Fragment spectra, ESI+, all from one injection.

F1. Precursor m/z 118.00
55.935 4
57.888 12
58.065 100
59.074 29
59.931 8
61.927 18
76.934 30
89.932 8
Reads as inorganic or metal-containing ion. This scan alone may not settle the call. Elutes at 14.3 min.

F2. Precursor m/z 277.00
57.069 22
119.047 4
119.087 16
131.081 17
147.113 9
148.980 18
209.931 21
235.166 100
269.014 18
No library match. No confident formula. Elutes at 14.3 min.

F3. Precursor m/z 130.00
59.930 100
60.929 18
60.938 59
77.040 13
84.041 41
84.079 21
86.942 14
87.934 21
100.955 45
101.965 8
Reads as inorganic or metal-containing ion. Elutes at 14.3 min.

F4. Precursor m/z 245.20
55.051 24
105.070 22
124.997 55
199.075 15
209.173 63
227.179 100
Reads as inorganic or metal-containing ion. This scan alone may not settle the call. Elutes at 14.3 min.

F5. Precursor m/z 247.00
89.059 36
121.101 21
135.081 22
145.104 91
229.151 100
Reads as inorganic or metal-containing ion. This scan alone may not settle the call. Elutes at 14.3 min.

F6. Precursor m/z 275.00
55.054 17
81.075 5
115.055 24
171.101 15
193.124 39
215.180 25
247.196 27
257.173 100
Reads as inorganic or metal-containing ion. This scan alone may not settle the call. Elutes at 14.3 min.

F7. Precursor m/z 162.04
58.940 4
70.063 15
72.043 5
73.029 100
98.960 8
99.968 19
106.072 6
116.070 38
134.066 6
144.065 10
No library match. No confident formula. Small ions: 73.029 C3H5O2+. Elutes at 14.3 min.

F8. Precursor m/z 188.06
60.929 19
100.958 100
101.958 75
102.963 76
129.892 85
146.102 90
Reads as inorganic or metal-containing ion. This scan alone may not settle the call. Elutes at 14.3 min.

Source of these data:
Organism: Mus musculus
Mass spectrometer: ABI Sciex 5600 TripleTOF
Study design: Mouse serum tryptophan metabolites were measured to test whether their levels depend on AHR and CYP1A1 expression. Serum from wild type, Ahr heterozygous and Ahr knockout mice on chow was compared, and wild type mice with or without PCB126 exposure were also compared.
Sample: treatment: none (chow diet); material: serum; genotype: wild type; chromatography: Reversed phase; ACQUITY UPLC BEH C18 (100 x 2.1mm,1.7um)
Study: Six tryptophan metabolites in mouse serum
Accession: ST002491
